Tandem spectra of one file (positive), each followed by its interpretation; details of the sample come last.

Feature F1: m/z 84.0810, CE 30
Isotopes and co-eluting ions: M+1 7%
84.081 100 C5H10N+ precursor
81.033 4
72.032 3
72.028 12
67.055 20 C5H7+
65.039 3
57.071 3
57.034 16
56.050 81 C3H6N+
55.055 4 C4H7+
53.003 4
Best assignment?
Likely formula C5H9N ([M+H]+, ion C5H10N+). Estimated probability 0.70. tR 65 s.
Candidates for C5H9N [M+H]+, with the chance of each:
Pentanenitrile, CCCCC#N, p=31%
2-methyl-3-methylideneazetidine, C=C1CNC1C, p=4%
none of these, p=65%

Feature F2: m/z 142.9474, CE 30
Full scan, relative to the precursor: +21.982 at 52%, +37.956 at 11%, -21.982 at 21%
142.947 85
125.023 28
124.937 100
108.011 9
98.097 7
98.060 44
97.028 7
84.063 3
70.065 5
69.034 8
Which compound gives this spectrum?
Precursor loses H2O to 124.937. tR 79 s.

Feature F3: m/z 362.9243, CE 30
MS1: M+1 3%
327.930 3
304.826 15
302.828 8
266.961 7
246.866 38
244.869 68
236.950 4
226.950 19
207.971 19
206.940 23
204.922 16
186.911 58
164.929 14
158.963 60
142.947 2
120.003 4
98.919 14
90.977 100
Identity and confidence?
Reads as inorganic or metal-containing ion. Estimated probability 0.80. tR 74 s.

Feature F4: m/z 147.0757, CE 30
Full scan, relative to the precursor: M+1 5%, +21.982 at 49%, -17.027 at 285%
130.049 31 C5H8NO3+
102.055 26 C4H8NO2+
84.045 100 C4H6NO+
Annotation?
[M+H]+ of C5H10N2O3; a weak lead is Glutamine, NC(=O)CCC(N)C(=O)O or something close to it. Estimated probability 0.56. tR 83 s.
Candidates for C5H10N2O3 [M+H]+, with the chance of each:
Glutamine, NC(=O)CCC(N)C(=O)O, p=46%
none of these, p=54%

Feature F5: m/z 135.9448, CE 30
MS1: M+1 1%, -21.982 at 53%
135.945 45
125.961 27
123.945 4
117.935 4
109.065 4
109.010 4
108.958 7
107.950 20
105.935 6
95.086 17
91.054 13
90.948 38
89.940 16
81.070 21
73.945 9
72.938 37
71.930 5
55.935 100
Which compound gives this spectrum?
Reads as inorganic or metal-containing ion. Estimated probability 0.80. tR 65 s.

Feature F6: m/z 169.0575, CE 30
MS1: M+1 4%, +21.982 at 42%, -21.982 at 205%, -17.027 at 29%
169.059 13 C5H10N2NaO3+ precursor
152.070 5
152.031 100 C5H7NNaO3+
151.074 4
151.047 71 C5H8N2NaO2+
150.979 10
142.086 3
141.054 4
125.059 4
124.075 4
124.037 5 C4H7NNaO2+
123.080 3
122.984 3
111.044 8
109.065 3
95.086 4
81.070 4
72.081 4
Identity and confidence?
Tentatively Glutamine, NC(=O)CCC(N)C(=O)O (C5H10N2O3, [M+Na]+). Estimated probability 0.52. tR 83 s.
Candidates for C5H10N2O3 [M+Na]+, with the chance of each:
Glutamine, NC(=O)CCC(N)C(=O)O, p=52%
Isoglutamine, NC(=O)C(N)CCC(=O)O, p=5%
4-amino-4-formamidobutanoic acid, NC(CCC(=O)O)NC=O, p=4%
none of these, p=39%

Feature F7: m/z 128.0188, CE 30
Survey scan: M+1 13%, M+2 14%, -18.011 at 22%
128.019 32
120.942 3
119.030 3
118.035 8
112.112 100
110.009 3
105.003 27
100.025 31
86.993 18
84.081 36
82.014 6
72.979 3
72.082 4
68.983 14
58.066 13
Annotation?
Probably not a sample metabolite as such: magnesium adduct ion, MgC3H6NO3+. This scan alone may not settle the call. Estimated probability 0.84. tR 71 s.

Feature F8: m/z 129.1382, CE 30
129.138 22 C7H17N2+ precursor
119.037 3
119.030 4
112.112 38 C7H14N+
107.001 3
105.003 6
102.022 3
86.993 5
84.081 100 C5H10N+
84.045 34
72.081 3
68.057 4
68.053 2
58.066 7 C3H8N+
55.935 5
What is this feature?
Likely formula C7H16N2 ([M+H]+, ion C7H17N2+). Estimated probability 0.77. The spectrum may be mixed. tR 68 s.
Candidates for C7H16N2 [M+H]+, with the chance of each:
3-pyrrolidin-1-ylpropan-1-amine, NCCCN1CCCC1, p=13%
1,5-diazonane, C1CCNCCCNC1, p=5%
none of these, p=82%

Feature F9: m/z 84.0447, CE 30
84.045 100 C4H6NO+ precursor
67.055 3
57.070 1
57.034 4 C3H5O+
56.050 26 C3H6N+
53.003 3 C3HO+
Identity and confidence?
Likely formula C4H5NO ([M+H]+, ion C4H6NO+). Estimated probability 0.75. The spectrum may be mixed. tR 84 s.

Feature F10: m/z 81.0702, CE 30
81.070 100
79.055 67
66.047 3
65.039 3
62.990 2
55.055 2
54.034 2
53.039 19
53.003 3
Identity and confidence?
By mass alone: 79.055 C6H7+. The spectrum may be mixed. tR 82 s.

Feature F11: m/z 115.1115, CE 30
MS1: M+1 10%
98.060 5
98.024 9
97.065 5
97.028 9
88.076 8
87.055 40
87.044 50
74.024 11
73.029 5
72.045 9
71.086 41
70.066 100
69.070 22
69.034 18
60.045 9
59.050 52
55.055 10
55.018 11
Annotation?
Precursor loses C2H6O to 69.070, C4H8 to 59.050. tR 80 s.

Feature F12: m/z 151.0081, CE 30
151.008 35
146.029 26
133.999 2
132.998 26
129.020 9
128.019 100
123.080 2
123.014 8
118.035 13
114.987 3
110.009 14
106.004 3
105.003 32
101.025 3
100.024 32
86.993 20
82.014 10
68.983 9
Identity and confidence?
Probably not a sample metabolite as such: magnesium adduct ion, MgC3H6NO3Na+. Estimated probability 0.81. The spectrum may be mixed. tR 67 s.

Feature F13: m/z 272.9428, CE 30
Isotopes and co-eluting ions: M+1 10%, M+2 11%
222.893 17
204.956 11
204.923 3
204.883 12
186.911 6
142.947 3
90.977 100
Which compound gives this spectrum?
Reads as inorganic or metal-containing ion. Estimated probability 0.80. tR 73 s.

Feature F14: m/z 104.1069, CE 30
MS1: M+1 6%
104.107 100 C5H14NO+ precursor
60.081 25 C3H10N+
59.073 1
58.066 3 C3H8N+
Identity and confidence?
Tentatively Choline, C[N+](C)(C)CCO (C5H14NO, [M]+). Estimated probability 0.69. tR 82 s.
Candidates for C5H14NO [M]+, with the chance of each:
Choline, C[N+](C)(C)CCO, p=69%
none of these, p=31%

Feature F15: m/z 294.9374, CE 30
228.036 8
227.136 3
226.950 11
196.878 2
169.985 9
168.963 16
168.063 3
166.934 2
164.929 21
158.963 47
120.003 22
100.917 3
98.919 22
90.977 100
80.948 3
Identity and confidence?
Probably not a sample metabolite as such: salt cluster ion, C4O4F6Na3+. Estimated probability 0.97. tR 74 s.

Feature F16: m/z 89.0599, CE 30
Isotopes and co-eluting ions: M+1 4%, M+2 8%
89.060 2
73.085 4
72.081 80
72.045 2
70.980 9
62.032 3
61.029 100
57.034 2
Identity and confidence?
Precursor loses C2H4 to 61.029. tR 67 s.

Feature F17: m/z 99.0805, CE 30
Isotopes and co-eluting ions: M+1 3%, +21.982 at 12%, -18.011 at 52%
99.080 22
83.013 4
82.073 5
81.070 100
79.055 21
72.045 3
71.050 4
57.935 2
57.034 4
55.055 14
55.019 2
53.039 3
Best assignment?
Precursor loses H2O to 81.070. By mass alone: 81.070 C6H9+. tR 68 s.

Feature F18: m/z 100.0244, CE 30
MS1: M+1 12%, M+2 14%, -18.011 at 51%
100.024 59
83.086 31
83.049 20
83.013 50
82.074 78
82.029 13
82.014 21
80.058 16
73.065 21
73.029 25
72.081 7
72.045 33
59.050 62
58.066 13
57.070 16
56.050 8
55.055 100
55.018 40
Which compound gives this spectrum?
Precursor loses H2O to 82.014. tR 67 s.

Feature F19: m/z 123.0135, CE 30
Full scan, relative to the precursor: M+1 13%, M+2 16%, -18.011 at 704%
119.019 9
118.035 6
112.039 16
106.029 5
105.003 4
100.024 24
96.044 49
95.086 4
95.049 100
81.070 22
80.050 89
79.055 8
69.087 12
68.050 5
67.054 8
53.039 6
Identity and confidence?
Not annotated. tR 66 s.

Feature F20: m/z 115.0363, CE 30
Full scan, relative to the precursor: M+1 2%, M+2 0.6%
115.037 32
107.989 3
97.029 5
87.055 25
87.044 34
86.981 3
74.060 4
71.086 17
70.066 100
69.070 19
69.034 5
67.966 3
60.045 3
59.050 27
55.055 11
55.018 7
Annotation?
Unknown. tR 84 s.

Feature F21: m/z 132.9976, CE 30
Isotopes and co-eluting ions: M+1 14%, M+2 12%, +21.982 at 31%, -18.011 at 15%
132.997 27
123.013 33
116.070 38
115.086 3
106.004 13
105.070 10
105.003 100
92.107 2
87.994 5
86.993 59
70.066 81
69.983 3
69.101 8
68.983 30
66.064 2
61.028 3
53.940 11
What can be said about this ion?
Probably not a sample metabolite as such: magnesium adduct ion, MgC2H5O5+. This scan alone may not settle the call. Estimated probability 0.73. tR 67 s.

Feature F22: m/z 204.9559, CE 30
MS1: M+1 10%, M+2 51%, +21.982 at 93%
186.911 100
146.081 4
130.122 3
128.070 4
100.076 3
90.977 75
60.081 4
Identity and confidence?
Reads as inorganic or metal-containing ion. Estimated probability 0.65. tR 73 s.

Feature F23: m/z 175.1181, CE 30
175.118 100 C6H15N4O2+ precursor
159.076 20
158.092 20 C6H12N3O2+
157.108 4 C6H13N4O+
151.940 12
147.002 3
133.930 4
130.097 22 C5H12N3O+
130.086 3
116.070 55 C5H10NO2+
115.086 3 C5H11N2O+
115.039 2
113.071 10 C5H9N2O+
112.087 5 C5H10N3+
87.044 3 C4H7O2+
72.081 5 C4H10N+
70.066 64 C4H8N+
60.056 61
Which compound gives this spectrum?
Tentatively Arginine, NC(N)=NCCCC(N)C(=O)O (C6H14N4O2, [M+H]+). Estimated probability 0.67. The spectrum may be mixed. tR 81 s.
Candidates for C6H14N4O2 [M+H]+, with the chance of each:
Arginine, NC(N)=NCCCC(N)C(=O)O, p=67%
none of these, p=33%

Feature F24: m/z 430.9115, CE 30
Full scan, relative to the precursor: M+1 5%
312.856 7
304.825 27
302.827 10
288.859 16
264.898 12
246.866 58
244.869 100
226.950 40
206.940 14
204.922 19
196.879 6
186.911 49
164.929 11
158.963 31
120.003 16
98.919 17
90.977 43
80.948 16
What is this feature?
Reads as inorganic or metal-containing ion. Estimated probability 0.80. tR 74 s.

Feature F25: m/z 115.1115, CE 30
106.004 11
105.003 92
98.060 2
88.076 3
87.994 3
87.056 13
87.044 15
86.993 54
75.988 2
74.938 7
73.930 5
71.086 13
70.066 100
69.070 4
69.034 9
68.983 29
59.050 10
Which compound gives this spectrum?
By mass alone: 71.086 C5H11+, 59.050 C3H7O+. The spectrum may be mixed. tR 67 s.

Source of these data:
Organism or sample type: Homo sapiens
Material: colorectal cancer cells
Strain: RKO
Treatment: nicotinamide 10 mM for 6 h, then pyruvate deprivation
Time: 72 h pyruvate deprivation
Method: positive mode, HSS T3 reversed phase
This injection: genotype: wild-type
Data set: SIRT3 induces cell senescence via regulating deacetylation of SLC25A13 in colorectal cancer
